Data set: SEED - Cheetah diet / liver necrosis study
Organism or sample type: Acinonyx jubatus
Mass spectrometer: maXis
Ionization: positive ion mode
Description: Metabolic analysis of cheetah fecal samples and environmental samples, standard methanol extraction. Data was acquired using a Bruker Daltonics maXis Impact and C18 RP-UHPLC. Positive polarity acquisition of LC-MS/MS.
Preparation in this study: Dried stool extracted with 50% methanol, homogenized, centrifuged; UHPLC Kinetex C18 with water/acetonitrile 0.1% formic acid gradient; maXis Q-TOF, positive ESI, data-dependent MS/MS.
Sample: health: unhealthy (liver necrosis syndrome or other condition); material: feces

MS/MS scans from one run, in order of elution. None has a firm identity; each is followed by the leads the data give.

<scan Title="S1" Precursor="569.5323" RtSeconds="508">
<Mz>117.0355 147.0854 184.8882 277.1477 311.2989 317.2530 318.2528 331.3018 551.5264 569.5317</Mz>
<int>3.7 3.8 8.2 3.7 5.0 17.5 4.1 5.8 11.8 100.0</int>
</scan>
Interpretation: Best ion formula, uncertain: C39H69O2+. This scan alone may not settle the call.

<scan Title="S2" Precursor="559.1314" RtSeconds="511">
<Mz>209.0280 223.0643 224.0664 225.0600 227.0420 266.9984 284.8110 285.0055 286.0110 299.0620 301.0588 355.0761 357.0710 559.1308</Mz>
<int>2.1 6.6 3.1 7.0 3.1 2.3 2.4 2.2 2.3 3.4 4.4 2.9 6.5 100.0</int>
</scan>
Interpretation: Likely siloxane background ion. This scan alone may not settle the call.

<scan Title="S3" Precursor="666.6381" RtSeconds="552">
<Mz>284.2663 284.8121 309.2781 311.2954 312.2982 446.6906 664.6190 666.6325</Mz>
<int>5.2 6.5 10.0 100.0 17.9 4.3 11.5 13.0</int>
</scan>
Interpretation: Candidate ion formulas, none certain: C42H84NO4+ (36% of fragment height).

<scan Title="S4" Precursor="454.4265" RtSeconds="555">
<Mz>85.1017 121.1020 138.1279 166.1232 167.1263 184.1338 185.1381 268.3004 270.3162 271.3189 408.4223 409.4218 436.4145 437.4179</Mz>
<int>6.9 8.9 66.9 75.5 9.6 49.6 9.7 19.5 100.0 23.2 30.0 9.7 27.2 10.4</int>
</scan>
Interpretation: [M+H]+ of C28H55NO3; a weak lead is 10-(octadecylamino)-10-oxodecanoic acid, CCCCCCCCCCCCCCCCCCNC(=O)CCCCCCCCC(=O)O or something close to it.
Annotated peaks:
  85.1017 = C6H13+
  121.1020 = C9H13+
  138.1279 = C9H16N+
  166.1232 = C10H16NO+
  184.1338 = C10H18NO2+
  268.3004 = C18H38N+
  270.3162 = C18H40N+
  408.4223 = C27H54NO+
  436.4145 = C28H54NO2+
Ranked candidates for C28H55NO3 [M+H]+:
  10-(octadecylamino)-10-oxodecanoic acid, CCCCCCCCCCCCCCCCCCNC(=O)CCCCCCCCC(=O)O: 0.69
  something else: 0.31

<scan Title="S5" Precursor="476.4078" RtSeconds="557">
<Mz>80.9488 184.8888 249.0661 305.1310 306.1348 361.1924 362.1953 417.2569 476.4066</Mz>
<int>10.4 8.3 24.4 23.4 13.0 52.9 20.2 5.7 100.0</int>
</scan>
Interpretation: Ion formula C28H55NNaO3+; adduct and structure open. Another ion of the same compound would help confirm this.

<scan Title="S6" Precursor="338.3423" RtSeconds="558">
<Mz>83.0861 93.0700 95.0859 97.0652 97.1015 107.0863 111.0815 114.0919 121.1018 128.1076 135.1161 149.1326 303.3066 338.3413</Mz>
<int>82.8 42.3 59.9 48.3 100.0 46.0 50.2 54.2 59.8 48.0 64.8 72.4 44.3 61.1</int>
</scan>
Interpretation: Likely formula C22H43NO ([M+H]+, ion C22H44NO+). Class: Fatty Acyls.
Annotated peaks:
  83.0861 = C6H11+
  93.0700 = C7H9+
  95.0859 = C7H11+
  97.0652 = C6H9O+
  97.1015 = C7H13+
  107.0863 = C8H11+
  111.0815 = C7H11O+
  114.0919 = C6H12NO+
  121.1018 = C9H13+
  128.1076 = C7H14NO+
  149.1326 = C11H17+
  303.3066 = C22H39+
  338.3413 = precursor

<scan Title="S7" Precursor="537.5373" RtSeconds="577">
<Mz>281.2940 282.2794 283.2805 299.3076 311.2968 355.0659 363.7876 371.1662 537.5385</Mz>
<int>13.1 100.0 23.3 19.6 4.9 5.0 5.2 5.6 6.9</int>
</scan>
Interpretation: [M+H]+ of C34H68N2O2; a weak lead is N-[2-(hexadecanoylamino)ethyl]hexadecanamide, CCCCCCCCCCCCCCCC(=O)NCCNC(=O)CCCCCCCCCCCCCCC or something close to it.
Annotated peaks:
  282.2794 = C18H36NO+
  299.3076 = C18H39N2O+
  311.2968 = C20H39O2+
  537.5385 = precursor
Ranked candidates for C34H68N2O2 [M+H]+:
  N-[2-(hexadecanoylamino)ethyl]hexadecanamide, CCCCCCCCCCCCCCCC(=O)NCCNC(=O)CCCCCCCCCCCCCCC: 0.67
  something else: 0.33

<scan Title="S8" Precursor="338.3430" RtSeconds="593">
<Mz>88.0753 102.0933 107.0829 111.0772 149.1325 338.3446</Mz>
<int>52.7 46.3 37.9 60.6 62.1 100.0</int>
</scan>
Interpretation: Ion formula C22H44NO+; adduct and structure open. This scan alone may not settle the call.

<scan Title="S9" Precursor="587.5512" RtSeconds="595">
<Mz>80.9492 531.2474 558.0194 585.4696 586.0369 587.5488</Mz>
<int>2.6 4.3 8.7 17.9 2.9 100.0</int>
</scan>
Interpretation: Ion formula C36H72N2NaO2+; adduct and structure open. Another ion of the same compound would help confirm this.

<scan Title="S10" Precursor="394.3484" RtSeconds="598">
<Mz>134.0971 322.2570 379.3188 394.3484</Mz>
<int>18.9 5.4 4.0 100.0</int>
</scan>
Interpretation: Tentatively DODPA, CC(C)(C)CC(C)(C)c1ccc(Nc2ccc(C(C)(C)CC(C)(C)C)cc2)cc1 (C28H43N, [M+H]+).
Annotated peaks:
  134.0971 = C9H12N+
  394.3484 = precursor
Ranked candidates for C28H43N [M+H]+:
  DODPA, CC(C)(C)CC(C)(C)c1ccc(Nc2ccc(C(C)(C)CC(C)(C)C)cc2)cc1: 0.57
  CCCCCC(C)(C)c1ccc(Nc2ccc(C(C)(C)CCCCC)cc2)cc1: 0.05
  CCCC(C)C(C)(C)c1ccc(Nc2ccc(C(C)(C)C(C)CCC)cc2)cc1: 0.03
  something else: 0.35

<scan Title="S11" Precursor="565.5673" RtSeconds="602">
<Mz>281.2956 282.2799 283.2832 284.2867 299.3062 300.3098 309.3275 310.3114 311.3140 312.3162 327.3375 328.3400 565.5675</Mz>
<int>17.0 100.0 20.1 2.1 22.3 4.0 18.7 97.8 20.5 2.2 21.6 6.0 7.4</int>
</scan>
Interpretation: [M+H]+ of C36H72N2O2; probably N-[2-(hexadecanoylamino)ethyl]octadecanamide, CCCCCCCCCCCCCCCCCC(=O)NCCNC(=O)CCCCCCCCCCCCCCC or a near isomer. Class: Fatty Acyls.
Annotated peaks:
  281.2956 = C18H37N2+
  282.2799 = C18H36NO+
  299.3062 = C18H39N2O+
  309.3275 = C20H41N2+
  310.3114 = C20H40NO+
  327.3375 = C20H43N2O+
  565.5675 = precursor
Ranked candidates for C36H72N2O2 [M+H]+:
  N-[2-(hexadecanoylamino)ethyl]octadecanamide, CCCCCCCCCCCCCCCCCC(=O)NCCNC(=O)CCCCCCCCCCCCCCC: 0.73
  something else: 0.27

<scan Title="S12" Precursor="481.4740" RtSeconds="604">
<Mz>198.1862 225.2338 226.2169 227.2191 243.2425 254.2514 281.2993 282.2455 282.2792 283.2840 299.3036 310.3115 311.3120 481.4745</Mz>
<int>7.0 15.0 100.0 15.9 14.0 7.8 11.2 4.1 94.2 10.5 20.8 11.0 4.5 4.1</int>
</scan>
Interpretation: Candidate ion formulas, none certain: C30H61N2O2+ (47% of fragment height). The first would be C30H60N2O2 as [M+H]+. Under C30H61N2O2+: fragments: 310.3115 C20H40NO+, 282.2792 C18H36NO+, 226.2169 C14H28NO+, 225.2338 C14H29N2+, 198.1862 C12H24NO+.

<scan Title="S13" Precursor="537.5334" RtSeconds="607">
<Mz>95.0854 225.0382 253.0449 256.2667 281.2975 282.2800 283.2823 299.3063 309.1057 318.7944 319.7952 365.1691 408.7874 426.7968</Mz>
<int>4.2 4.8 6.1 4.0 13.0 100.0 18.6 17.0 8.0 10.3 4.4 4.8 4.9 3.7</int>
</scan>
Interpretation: [M+H]+ of C34H68N2O2; a weak lead is N-[2-(hexadecanoylamino)ethyl]hexadecanamide, CCCCCCCCCCCCCCCC(=O)NCCNC(=O)CCCCCCCCCCCCCCC or something close to it.
Annotated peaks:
  95.0854 = C7H11+
  282.2800 = C18H36NO+
  299.3063 = C18H39N2O+
Ranked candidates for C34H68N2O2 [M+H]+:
  N-[2-(hexadecanoylamino)ethyl]hexadecanamide, CCCCCCCCCCCCCCCC(=O)NCCNC(=O)CCCCCCCCCCCCCCC: 0.63
  something else: 0.37

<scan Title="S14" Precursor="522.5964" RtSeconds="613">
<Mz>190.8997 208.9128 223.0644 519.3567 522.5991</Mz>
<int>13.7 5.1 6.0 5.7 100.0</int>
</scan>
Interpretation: Best ion formula, uncertain: C36H76N+.

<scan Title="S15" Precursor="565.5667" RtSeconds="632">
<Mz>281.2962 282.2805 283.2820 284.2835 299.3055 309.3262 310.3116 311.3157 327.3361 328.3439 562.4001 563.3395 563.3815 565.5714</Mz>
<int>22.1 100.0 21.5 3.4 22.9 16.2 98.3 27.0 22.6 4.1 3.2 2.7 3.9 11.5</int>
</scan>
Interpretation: [M+H]+ of C36H72N2O2; probably N-[2-(hexadecanoylamino)ethyl]octadecanamide, CCCCCCCCCCCCCCCCCC(=O)NCCNC(=O)CCCCCCCCCCCCCCC or a near isomer.
Annotated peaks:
  281.2962 = C18H37N2+
  282.2805 = C18H36NO+
  299.3055 = C18H39N2O+
  309.3262 = C20H41N2+
  310.3116 = C20H40NO+
  565.5714 = precursor
Ranked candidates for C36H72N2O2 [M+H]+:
  N-[2-(hexadecanoylamino)ethyl]octadecanamide, CCCCCCCCCCCCCCCCCC(=O)NCCNC(=O)CCCCCCCCCCCCCCC: 0.73
  something else: 0.27
